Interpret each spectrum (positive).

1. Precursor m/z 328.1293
Mz:67.0546; intensity:21
Mz:71.0495; intensity:37; assignment:C4H7O+
Mz:71.0859; intensity:20
Mz:81.0701; intensity:32
Mz:83.0857; intensity:26
Mz:93.0700; intensity:42; assignment:C7H9+
Mz:95.0856; intensity:49; assignment:C7H11+
Mz:99.0441; intensity:191; assignment:C5H7O2+
Mz:99.0805; intensity:23
Mz:107.0856; intensity:29
Mz:109.1012; intensity:33
Mz:111.0805; intensity:20
Mz:121.1012; intensity:24
Mz:123.0805; intensity:34
Mz:125.0962; intensity:31
Mz:133.1012; intensity:21
Mz:225.0914; intensity:25
Mz:239.0704; intensity:23
Mz:242.0938; intensity:26
Mz:253.0861; intensity:24
Mz:254.0937; intensity:351
Mz:255.0651; intensity:24
Mz:255.0992; intensity:32
Mz:269.0811; intensity:19
Mz:270.0884; intensity:217; assignment:C14H12N3O3+ (C3H6O lost)
Mz:282.0881; intensity:58; assignment:C15H12N3O3+ (C2H6O lost)
Mz:284.1038; intensity:77; assignment:C15H14N3O3+ (C2H4O lost)
Mz:285.1118; intensity:439
Mz:286.1151; intensity:32
Mz:291.1945; intensity:27
Mz:298.0829; intensity:43; assignment:C15H12N3O4+ (C2H6 lost)
Mz:298.1198; intensity:42; assignment:C16H16N3O3+ (CH2O lost)
Mz:311.1843; intensity:21
Mz:313.1066; intensity:921; assignment:C16H15N3O4+•
Mz:314.1101; intensity:64
Mz:328.1304; intensity:1000; assignment:precursor
Annotation: Likely formula C17H17N3O4 ([M+H]+, ion C17H18N3O4+). Retention 259 s.

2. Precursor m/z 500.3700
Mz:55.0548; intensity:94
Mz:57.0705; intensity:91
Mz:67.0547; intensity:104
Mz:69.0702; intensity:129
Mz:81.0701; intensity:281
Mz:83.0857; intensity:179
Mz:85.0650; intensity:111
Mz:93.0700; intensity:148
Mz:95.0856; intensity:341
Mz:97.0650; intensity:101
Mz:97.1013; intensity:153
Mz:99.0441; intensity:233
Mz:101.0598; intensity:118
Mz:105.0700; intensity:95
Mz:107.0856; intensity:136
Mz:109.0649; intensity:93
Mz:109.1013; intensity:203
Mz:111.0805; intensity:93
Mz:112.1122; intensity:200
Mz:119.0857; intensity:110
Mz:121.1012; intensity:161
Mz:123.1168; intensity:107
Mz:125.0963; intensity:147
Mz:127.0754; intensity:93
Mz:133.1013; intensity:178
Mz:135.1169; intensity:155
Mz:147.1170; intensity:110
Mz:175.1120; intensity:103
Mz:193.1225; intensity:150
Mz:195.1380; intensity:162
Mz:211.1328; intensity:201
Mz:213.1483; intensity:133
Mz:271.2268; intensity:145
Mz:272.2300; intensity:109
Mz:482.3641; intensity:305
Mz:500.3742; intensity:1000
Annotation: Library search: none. No confident formula. Fragments with one fitting formula: 147.1170 C11H15+, 135.1169 C10H15+, 123.1168 C9H15+, 119.0857 C9H11+, 112.1122 C7H14N+, 109.1013 C8H13+, 109.0649 C7H9O+, 107.0856 C8H11+, 105.0700 C8H9+, 101.0598 C5H9O2+, 97.1013 C7H13+, 97.0650 C6H9O+, 95.0856 C7H11+, 93.0700 C7H9+, 85.0650 C5H9O+, 83.0857 C6H11+, 81.0701 C6H9+, 69.0702 C5H9+, 67.0547 C5H7+, 57.0705 C4H9+, 55.0548 C4H7+. Retention 331 s.

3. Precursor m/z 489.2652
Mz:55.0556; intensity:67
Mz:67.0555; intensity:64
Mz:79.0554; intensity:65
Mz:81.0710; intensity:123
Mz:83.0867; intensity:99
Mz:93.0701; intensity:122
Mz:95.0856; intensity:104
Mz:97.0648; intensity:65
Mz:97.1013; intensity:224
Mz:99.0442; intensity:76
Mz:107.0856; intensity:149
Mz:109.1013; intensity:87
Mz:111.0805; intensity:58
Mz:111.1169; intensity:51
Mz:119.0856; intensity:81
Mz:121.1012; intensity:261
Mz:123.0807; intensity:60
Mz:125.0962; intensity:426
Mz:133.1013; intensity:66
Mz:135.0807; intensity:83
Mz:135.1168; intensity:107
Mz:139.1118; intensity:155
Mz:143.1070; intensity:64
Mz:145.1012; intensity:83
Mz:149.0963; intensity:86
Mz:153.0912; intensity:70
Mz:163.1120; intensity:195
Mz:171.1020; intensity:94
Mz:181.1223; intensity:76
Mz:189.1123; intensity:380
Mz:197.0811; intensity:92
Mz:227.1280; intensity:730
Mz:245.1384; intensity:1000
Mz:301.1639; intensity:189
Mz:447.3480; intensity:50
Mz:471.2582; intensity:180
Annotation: Possibly a dimer of the ion at 245.1384. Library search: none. Ranked ion formulas (unconfirmed): C31H37O5+ 0.50; C28H41O5S+ 0.38; C22H42NaO10+ 0.11. Fragments with one fitting formula: 171.1020 C9H15O3+, 163.1120 C11H15O+, 145.1012 C11H13+, 143.1070 C8H15O2+, 135.1168 C10H15+, 119.0856 C9H11+, 111.1169 C8H15+, 109.1013 C8H13+, 107.0856 C8H11+, 99.0442 C5H7O2+, 97.1013 C7H13+, 95.0856 C7H11+, 93.0701 C7H9+. Retention 237 s.

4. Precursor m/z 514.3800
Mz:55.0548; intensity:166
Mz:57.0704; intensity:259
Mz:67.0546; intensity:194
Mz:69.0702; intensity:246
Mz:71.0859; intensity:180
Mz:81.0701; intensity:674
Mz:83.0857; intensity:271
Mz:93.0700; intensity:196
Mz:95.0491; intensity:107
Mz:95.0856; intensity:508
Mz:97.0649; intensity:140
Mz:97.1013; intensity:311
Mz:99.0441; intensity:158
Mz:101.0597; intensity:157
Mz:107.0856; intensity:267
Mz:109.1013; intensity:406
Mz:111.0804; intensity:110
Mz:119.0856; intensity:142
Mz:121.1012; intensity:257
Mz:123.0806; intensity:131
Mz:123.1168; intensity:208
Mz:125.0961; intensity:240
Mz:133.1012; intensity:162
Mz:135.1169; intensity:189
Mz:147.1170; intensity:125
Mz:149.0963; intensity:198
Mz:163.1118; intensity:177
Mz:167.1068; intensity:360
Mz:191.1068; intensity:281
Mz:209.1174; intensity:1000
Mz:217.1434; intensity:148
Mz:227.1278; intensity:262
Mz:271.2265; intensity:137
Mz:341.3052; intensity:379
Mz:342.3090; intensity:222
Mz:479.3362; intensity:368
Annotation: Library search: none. No confident formula. Fragments with one fitting formula: 147.1170 C11H15+, 135.1169 C10H15+, 123.1168 C9H15+, 119.0856 C9H11+, 109.1013 C8H13+, 107.0856 C8H11+, 97.1013 C7H13+, 97.0649 C6H9O+, 95.0856 C7H11+, 93.0700 C7H9+, 83.0857 C6H11+, 81.0701 C6H9+, 71.0859 C5H11+, 69.0702 C5H9+, 67.0546 C5H7+, 57.0704 C4H9+, 55.0548 C4H7+. Retention 327 s.

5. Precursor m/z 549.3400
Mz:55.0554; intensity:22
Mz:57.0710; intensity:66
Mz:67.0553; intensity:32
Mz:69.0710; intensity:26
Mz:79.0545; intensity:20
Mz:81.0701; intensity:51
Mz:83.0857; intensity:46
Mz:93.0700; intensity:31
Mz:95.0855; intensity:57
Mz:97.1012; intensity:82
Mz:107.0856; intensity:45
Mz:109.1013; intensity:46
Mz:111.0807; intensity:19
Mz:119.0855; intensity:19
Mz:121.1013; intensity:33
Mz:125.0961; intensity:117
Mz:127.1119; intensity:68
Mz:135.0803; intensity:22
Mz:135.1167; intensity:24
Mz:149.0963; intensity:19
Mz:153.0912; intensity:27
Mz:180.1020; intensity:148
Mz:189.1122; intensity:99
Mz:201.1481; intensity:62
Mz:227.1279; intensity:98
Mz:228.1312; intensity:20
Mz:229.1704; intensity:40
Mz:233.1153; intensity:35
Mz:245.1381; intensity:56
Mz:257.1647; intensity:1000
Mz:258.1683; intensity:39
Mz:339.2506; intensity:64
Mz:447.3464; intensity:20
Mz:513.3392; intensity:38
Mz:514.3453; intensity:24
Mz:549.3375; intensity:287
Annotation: Ion formula probably C29H50NaO8+. Another ion of the same compound would help confirm this. Some main peaks are unassigned, so the spectrum may be mixed. Retention 323 s.

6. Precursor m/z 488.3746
Mz:55.0547; intensity:140; assignment:C4H7+
Mz:57.0704; intensity:262; assignment:C4H9+
Mz:67.0546; intensity:187; assignment:C5H7+
Mz:69.0702; intensity:516; assignment:C5H9+
Mz:71.0859; intensity:217; assignment:C5H11+
Mz:81.0701; intensity:534; assignment:C6H9+
Mz:83.0857; intensity:340; assignment:C6H11+
Mz:93.0700; intensity:219; assignment:C7H9+
Mz:95.0492; intensity:169; assignment:C6H7O+
Mz:95.0856; intensity:652; assignment:C7H11+
Mz:97.0649; intensity:670; assignment:C6H9O+
Mz:97.1013; intensity:362; assignment:C7H13+
Mz:107.0855; intensity:189; assignment:C8H11+
Mz:109.0649; intensity:164; assignment:C7H9O+
Mz:109.1013; intensity:368; assignment:C8H13+
Mz:111.0805; intensity:180; assignment:C7H11O+
Mz:111.1169; intensity:152; assignment:C8H15+
Mz:119.0856; intensity:147; assignment:C9H11+
Mz:121.1012; intensity:236
Mz:123.0805; intensity:434
Mz:123.1168; intensity:202; assignment:C9H15+
Mz:125.0598; intensity:1000; assignment:C7H9O2+
Mz:125.0961; intensity:163
Mz:135.1168; intensity:209; assignment:C10H15+
Mz:141.0910; intensity:146; assignment:C8H13O2+
Mz:143.0703; intensity:691; assignment:C7H11O3+
Mz:151.0755; intensity:150; assignment:C9H11O2+
Mz:165.0911; intensity:280; assignment:C10H13O2+
Mz:183.1017; intensity:765; assignment:C10H15O3+
Mz:243.1220; intensity:199
Mz:285.2423; intensity:277; assignment:C17H33O3+
Mz:293.2834; intensity:363; assignment:C20H37O+
Mz:430.3315; intensity:394; assignment:C27H44NO3+ (C3H6O lost)
Mz:447.3471; intensity:140; assignment:C28H47O4+ (C2H3N lost)
Mz:453.3235; intensity:210
Mz:488.3746; intensity:497; assignment:precursor
Annotation: Ion formula probably C30H50NO4+. Retention 336 s.

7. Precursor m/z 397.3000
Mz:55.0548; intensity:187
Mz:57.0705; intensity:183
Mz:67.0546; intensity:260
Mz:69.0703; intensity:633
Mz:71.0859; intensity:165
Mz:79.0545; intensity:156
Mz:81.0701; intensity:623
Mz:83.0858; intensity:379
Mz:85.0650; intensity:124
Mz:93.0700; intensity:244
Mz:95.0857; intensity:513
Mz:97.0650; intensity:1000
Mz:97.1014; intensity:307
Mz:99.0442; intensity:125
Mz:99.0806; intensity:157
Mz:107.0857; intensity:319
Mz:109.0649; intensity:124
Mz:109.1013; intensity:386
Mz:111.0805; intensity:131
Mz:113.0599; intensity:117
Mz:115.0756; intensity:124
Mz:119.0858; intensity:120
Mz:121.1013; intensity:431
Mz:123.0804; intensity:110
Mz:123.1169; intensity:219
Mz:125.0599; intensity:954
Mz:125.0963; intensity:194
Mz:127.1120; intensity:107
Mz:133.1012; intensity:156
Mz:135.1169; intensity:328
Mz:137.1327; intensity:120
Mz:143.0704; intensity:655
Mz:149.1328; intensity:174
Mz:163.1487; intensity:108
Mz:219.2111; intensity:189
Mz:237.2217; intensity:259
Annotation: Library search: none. No confident formula. Fragments with one fitting formula: 163.1487 C12H19+, 149.1328 C11H17+, 143.0704 C7H11O3+, 137.1327 C10H17+, 135.1169 C10H15+, 127.1120 C8H15O+, 125.0599 C7H9O2+, 123.1169 C9H15+, 119.0858 C9H11+, 115.0756 C6H11O2+, 113.0599 C6H9O2+, 109.1013 C8H13+, 107.0857 C8H11+, 99.0806 C6H11O+, 99.0442 C5H7O2+, 97.1014 C7H13+, 97.0650 C6H9O+, 95.0857 C7H11+, 93.0700 C7H9+, 85.0650 C5H9O+, 83.0858 C6H11+, 81.0701 C6H9+, 79.0545 C6H7+, 71.0859 C5H11+, 69.0703 C5H9+, 67.0546 C5H7+, 57.0705 C4H9+, 55.0548 C4H7+. Retention 315 s.

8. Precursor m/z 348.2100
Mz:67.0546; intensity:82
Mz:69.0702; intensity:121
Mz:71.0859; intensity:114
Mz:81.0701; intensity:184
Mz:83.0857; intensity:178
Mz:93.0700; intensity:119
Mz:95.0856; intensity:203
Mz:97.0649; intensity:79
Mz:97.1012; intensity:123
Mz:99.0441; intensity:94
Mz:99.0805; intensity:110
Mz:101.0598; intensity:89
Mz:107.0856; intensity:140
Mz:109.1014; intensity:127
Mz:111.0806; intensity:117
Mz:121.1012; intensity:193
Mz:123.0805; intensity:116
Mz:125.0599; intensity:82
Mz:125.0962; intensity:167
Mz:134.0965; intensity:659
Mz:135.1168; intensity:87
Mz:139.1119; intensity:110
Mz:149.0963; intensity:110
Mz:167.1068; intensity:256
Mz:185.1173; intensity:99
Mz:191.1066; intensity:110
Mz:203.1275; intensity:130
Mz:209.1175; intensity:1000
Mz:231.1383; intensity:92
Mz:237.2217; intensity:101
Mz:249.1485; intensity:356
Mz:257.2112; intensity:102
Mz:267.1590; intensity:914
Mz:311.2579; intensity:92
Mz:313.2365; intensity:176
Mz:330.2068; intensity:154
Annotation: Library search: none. No confident formula. Fragments with one fitting formula: 139.1119 C9H15O+, 135.1168 C10H15+, 134.0965 C9H12N+, 125.0599 C7H9O2+, 111.0806 C7H11O+, 109.1014 C8H13+, 107.0856 C8H11+, 97.1012 C7H13+, 97.0649 C6H9O+, 95.0856 C7H11+, 93.0700 C7H9+, 83.0857 C6H11+, 81.0701 C6H9+, 71.0859 C5H11+, 69.0702 C5H9+, 67.0546 C5H7+. Retention 291 s.

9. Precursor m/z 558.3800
Mz:55.0548; intensity:296; assignment:C4H7+
Mz:57.0704; intensity:308; assignment:C4H9+
Mz:67.0546; intensity:441; assignment:C5H7+
Mz:69.0702; intensity:323; assignment:C5H9+
Mz:71.0859; intensity:292; assignment:C5H11+
Mz:81.0701; intensity:1000; assignment:C6H9+
Mz:83.0857; intensity:446; assignment:C6H11+
Mz:93.0699; intensity:543; assignment:C7H9+
Mz:95.0492; intensity:335; assignment:C6H7O+
Mz:95.0856; intensity:985; assignment:C7H11+
Mz:97.0648; intensity:282; assignment:C6H9O+
Mz:97.1013; intensity:594; assignment:C7H13+
Mz:99.0442; intensity:383; assignment:C5H7O2+
Mz:105.0699; intensity:275; assignment:C8H9+
Mz:107.0856; intensity:614; assignment:C8H11+
Mz:109.1013; intensity:661; assignment:C8H13+
Mz:111.0805; intensity:325; assignment:C7H11O+
Mz:119.0857; intensity:363; assignment:C9H11+
Mz:121.1013; intensity:582
Mz:123.0805; intensity:605
Mz:123.1169; intensity:418; assignment:C9H15+
Mz:125.0962; intensity:754
Mz:133.1012; intensity:386
Mz:135.1169; intensity:417; assignment:C10H15+
Mz:147.1170; intensity:311; assignment:C11H15+
Mz:149.0964; intensity:280
Mz:151.1120; intensity:363; assignment:C10H15O+
Mz:161.1326; intensity:266; assignment:C12H17+
Mz:163.1120; intensity:287; assignment:C11H15O+
Mz:167.1069; intensity:268; assignment:C10H15O2+
Mz:189.1122; intensity:425; assignment:C9H17O4+
Mz:207.1016; intensity:316; assignment:C12H15O3+
Mz:209.1170; intensity:360; assignment:C12H17O3+
Mz:227.1278; intensity:764; assignment:C12H19O4+
Mz:243.1220; intensity:364; assignment:C12H19O5+
Mz:558.3815; intensity:460; assignment:precursor
Annotation: Ion formula probably C33H52NO6+. Another ion of the same compound would help confirm this. Retention 322 s.

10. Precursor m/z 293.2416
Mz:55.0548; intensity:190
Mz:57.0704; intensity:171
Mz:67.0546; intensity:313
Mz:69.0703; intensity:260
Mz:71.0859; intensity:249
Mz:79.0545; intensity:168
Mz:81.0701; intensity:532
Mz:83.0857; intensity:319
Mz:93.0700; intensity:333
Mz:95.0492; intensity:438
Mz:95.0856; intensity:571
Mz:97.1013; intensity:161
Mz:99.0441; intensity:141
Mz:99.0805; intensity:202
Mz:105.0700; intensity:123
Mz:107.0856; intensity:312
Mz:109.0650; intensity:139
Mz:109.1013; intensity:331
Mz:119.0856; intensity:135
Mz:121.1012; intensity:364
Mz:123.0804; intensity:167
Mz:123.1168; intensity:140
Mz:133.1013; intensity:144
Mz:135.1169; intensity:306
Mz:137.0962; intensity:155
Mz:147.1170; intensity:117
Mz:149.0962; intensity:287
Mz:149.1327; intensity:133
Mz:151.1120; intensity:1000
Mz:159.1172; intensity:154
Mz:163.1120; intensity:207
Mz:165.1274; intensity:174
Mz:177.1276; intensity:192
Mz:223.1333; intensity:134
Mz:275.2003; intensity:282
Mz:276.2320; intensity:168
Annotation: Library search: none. No confident formula. Fragments with one fitting formula: 93.0700 C7H9+, 83.0857 C6H11+, 81.0701 C6H9+, 79.0545 C6H7+, 71.0859 C5H11+, 69.0703 C5H9+, 67.0546 C5H7+, 57.0704 C4H9+, 55.0548 C4H7+. Retention 330 s.

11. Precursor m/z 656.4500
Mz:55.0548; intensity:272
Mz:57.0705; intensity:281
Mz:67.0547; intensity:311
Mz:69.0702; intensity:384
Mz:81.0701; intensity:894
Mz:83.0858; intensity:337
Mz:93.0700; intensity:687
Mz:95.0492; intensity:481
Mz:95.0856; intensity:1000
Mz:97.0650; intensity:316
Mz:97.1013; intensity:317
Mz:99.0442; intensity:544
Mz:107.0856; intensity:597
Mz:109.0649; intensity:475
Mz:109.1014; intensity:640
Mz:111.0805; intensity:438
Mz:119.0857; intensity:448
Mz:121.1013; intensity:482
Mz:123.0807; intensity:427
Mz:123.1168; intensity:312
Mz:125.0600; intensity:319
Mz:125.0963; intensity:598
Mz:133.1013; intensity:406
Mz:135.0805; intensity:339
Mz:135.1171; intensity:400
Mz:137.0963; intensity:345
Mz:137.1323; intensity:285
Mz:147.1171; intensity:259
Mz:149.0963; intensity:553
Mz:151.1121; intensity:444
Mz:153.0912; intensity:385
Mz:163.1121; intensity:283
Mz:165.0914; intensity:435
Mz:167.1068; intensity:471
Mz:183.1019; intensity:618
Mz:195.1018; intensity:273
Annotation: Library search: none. Ranked ion formulas (unconfirmed): C39H62NO7+ 0.26. Fragments with one fitting formula: 163.1121 C11H15O+, 151.1121 C10H15O+, 147.1171 C11H15+, 137.1323 C10H17+, 137.0963 C9H13O+, 135.1171 C10H15+, 125.0600 C7H9O2+, 123.1168 C9H15+, 119.0857 C9H11+, 109.1014 C8H13+, 109.0649 C7H9O+, 107.0856 C8H11+, 99.0442 C5H7O2+, 97.1013 C7H13+, 97.0650 C6H9O+, 95.0856 C7H11+, 93.0700 C7H9+, 83.0858 C6H11+, 81.0701 C6H9+, 69.0702 C5H9+, 67.0547 C5H7+, 57.0705 C4H9+, 55.0548 C4H7+. Retention 337 s.

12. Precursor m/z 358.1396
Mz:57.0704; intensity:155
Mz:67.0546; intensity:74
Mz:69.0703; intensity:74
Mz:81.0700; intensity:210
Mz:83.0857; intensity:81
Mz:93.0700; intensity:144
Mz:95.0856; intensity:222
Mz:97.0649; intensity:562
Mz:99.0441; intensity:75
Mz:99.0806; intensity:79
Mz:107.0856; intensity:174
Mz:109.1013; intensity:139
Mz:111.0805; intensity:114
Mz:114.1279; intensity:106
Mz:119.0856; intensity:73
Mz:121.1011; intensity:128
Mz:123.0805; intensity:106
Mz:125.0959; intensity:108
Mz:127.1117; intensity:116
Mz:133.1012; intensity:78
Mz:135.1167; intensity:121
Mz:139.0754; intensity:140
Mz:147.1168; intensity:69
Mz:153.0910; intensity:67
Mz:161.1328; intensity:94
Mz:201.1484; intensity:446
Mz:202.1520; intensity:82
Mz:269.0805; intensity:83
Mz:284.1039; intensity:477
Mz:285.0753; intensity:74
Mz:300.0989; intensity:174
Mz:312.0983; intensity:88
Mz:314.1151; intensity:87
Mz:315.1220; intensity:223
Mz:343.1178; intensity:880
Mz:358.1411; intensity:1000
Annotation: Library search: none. Ranked ion formulas (unconfirmed): C18H20N3O5+ 0.74. Top candidate: [M+H]+ of C18H19N3O5. Assuming C18H20N3O5+: fragments: 312.0983 C16H14N3O4+, 300.0989 C15H14N3O4+, 285.0753 C16H13O5+, 284.1039 C15H14N3O3+, 269.0805 C16H13O4+, 161.1328 C12H17+, 153.0910 C9H13O2+, 147.1168 C11H15+, 139.0754 C8H11O2+, 135.1167 C10H15+, 127.1117 C8H15O+, 119.0856 C9H11+, 111.0805 C7H11O+, 109.1013 C8H13+, 107.0856 C8H11+, 99.0806 C6H11O+, 99.0441 C5H7O2+, 97.0649 C6H9O+, 95.0856 C7H11+, 93.0700 C7H9+, 83.0857 C6H11+, 81.0700 C6H9+, 69.0703 C5H9+, 67.0546 C5H7+, 57.0704 C4H9+. Retention 266 s.

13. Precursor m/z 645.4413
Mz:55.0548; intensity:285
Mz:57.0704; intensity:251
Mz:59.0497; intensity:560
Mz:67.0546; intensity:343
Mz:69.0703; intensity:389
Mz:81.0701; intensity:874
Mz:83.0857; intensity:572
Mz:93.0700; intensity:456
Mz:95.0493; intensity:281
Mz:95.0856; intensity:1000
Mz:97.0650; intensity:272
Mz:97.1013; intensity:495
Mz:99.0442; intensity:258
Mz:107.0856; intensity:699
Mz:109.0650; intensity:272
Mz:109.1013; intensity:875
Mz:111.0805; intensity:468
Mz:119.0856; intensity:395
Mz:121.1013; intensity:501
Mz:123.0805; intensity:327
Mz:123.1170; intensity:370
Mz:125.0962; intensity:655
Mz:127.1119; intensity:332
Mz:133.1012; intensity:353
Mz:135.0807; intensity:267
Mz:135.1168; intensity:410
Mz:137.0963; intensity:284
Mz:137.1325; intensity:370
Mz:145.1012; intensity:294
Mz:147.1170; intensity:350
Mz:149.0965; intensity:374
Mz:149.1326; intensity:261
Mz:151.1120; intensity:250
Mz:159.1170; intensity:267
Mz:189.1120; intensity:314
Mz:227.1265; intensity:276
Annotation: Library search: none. Ranked ion formulas (unconfirmed): C31H65O13+ 0.25. Fragments with one fitting formula: 159.1170 C12H15+, 151.1120 C10H15O+, 149.1326 C11H17+, 147.1170 C11H15+, 145.1012 C11H13+, 137.1325 C10H17+, 137.0963 C9H13O+, 135.1168 C10H15+, 127.1119 C8H15O+, 123.1170 C9H15+, 119.0856 C9H11+, 109.1013 C8H13+, 109.0650 C7H9O+, 107.0856 C8H11+, 99.0442 C5H7O2+, 97.1013 C7H13+, 97.0650 C6H9O+, 95.0856 C7H11+, 95.0493 C6H7O+, 93.0700 C7H9+, 83.0857 C6H11+, 81.0701 C6H9+, 69.0703 C5H9+, 67.0546 C5H7+, 59.0497 C3H7O+, 57.0704 C4H9+, 55.0548 C4H7+. Retention 331 s.

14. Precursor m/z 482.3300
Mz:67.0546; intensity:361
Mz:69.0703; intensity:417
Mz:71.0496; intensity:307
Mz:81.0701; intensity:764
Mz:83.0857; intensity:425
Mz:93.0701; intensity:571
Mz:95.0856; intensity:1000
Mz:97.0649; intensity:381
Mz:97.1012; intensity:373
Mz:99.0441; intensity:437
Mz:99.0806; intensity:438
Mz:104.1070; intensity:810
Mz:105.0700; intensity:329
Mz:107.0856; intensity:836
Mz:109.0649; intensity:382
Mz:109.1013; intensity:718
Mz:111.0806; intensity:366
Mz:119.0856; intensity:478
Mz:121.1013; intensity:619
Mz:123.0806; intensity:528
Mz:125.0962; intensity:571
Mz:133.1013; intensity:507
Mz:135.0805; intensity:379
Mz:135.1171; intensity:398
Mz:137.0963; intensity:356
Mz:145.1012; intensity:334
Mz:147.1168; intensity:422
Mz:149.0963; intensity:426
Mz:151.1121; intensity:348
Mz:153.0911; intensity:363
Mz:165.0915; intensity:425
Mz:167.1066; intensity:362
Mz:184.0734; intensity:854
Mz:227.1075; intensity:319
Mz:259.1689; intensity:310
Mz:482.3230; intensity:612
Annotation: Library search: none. Ranked ion formulas (unconfirmed): C27H48NO4S+ 0.87. Top candidate: [M+H]+ of C27H47NO4S. Assuming C27H48NO4S+: main product ions: 259.1689 C17H23O2+, 227.1075 C15H15O2+, 167.1066 C10H15O2+, 165.0915 C10H13O2+, 153.0911 C9H13O2+, 151.1121 C10H15O+, 147.1168 C11H15+, 145.1012 C11H13+, 137.0963 C9H13O+, 135.1171 C10H15+, 119.0856 C9H11+, 111.0806 C7H11O+, 109.1013 C8H13+, 109.0649 C7H9O+, 107.0856 C8H11+, 105.0700 C8H9+, 104.1070 C5H14NO+, 99.0806 C6H11O+, 99.0441 C5H7O2+, 97.1012 C7H13+, 97.0649 C6H9O+, 95.0856 C7H11+, 93.0701 C7H9+, 83.0857 C6H11+, 81.0701 C6H9+, 71.0496 C4H7O+, 69.0703 C5H9+, 67.0546 C5H7+. Retention 302 s.

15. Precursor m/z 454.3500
Mz:55.0548; intensity:170; assignment:C4H7+
Mz:57.0704; intensity:377; assignment:C4H9+
Mz:67.0547; intensity:294; assignment:C5H7+
Mz:69.0703; intensity:632; assignment:C5H9+
Mz:71.0859; intensity:299; assignment:C5H11+
Mz:79.0545; intensity:277; assignment:C6H7+
Mz:81.0701; intensity:760; assignment:C6H9+
Mz:83.0857; intensity:533; assignment:C6H11+
Mz:85.0650; intensity:185; assignment:C5H9O+
Mz:85.1013; intensity:163; assignment:C6H13+
Mz:91.0545; intensity:137; assignment:C7H7+
Mz:93.0700; intensity:1000; assignment:C7H9+
Mz:95.0857; intensity:801; assignment:C7H11+
Mz:97.0649; intensity:647; assignment:C6H9O+
Mz:97.1013; intensity:492; assignment:C7H13+
Mz:99.0442; intensity:146; assignment:C5H7O2+
Mz:107.0856; intensity:316; assignment:C8H11+
Mz:109.0648; intensity:185; assignment:C7H9O+
Mz:109.1013; intensity:553; assignment:C8H13+
Mz:111.0805; intensity:280; assignment:C7H11O+
Mz:111.1169; intensity:241; assignment:C8H15+
Mz:119.0856; intensity:183; assignment:C9H11+
Mz:121.0650; intensity:222; assignment:C8H9O+
Mz:121.1013; intensity:425
Mz:123.1169; intensity:338; assignment:C9H15+
Mz:125.0598; intensity:432; assignment:C7H9O2+
Mz:125.0963; intensity:210
Mz:133.1013; intensity:205
Mz:135.1169; intensity:374; assignment:C10H15+
Mz:137.1325; intensity:189; assignment:C10H17+
Mz:139.0754; intensity:300; assignment:C8H11O2+
Mz:143.0704; intensity:293; assignment:C7H11O3+
Mz:149.1327; intensity:214; assignment:C11H17+
Mz:165.0911; intensity:165; assignment:C10H13O2+
Mz:299.2576; intensity:918; assignment:C18H35O3+
Mz:447.3476; intensity:197
Annotation: Ion formula probably C24H49NNaO5+. Another ion of the same compound would help confirm this. Retention 339 s.

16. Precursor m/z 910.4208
Mz:81.0337; intensity:190; assignment:C5H5O+
Mz:166.0628; intensity:35
Mz:169.0864; intensity:19
Mz:176.0830; intensity:13
Mz:181.0860; intensity:521; assignment:C10H13O3+
Mz:182.0894; intensity:14
Mz:184.0734; intensity:15
Mz:188.0831; intensity:44
Mz:197.0807; intensity:19
Mz:202.0988; intensity:47
Mz:204.0783; intensity:266; assignment:C12H12O3+•
Mz:205.0853; intensity:29
Mz:207.1016; intensity:58; assignment:C12H15O3+
Mz:209.0819; intensity:12
Mz:218.0943; intensity:16
Mz:219.1019; intensity:1000; assignment:C13H15O3+
Mz:220.1053; intensity:37
Mz:221.0813; intensity:13
Mz:221.1161; intensity:13
Mz:231.1018; intensity:288; assignment:C14H15O3+
Mz:233.1174; intensity:92; assignment:C14H17O3+
Mz:249.1122; intensity:289; assignment:C14H17O4+
Mz:261.1121; intensity:71; assignment:C15H17O4+
Mz:279.1224; intensity:181; assignment:C15H19O5+
Mz:328.1307; intensity:21
Mz:343.1184; intensity:16
Mz:358.1418; intensity:106; assignment:C20H22O6+•
Mz:359.1485; intensity:36
Mz:365.1392; intensity:22
Mz:368.1628; intensity:18
Mz:380.1622; intensity:52
Mz:384.1555; intensity:12
Mz:399.1807; intensity:32
Mz:411.1805; intensity:110; assignment:C24H27O6+
Mz:429.1907; intensity:113; assignment:C24H29O7+
Mz:447.3463; intensity:14
Annotation: Likely epiyangambin, COc1cc(C2OCC3C(c4cc(OC)c(OC)c(OC)c4)OCC23)cc(OC)c1OC or a close isomer (C24H30O8, [2M+NH4]+). Another ion of the same compound would help confirm this. Retention 266 s.

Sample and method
Species: Homo sapiens
Instrument: Q Exactive
Material: feces
Method: C18 positive ESI, Q Exactive
Extract: ethanol-water (9:1)
Clinical group: healthy
Dataset: Amerindians UrbanizationGradient
Repository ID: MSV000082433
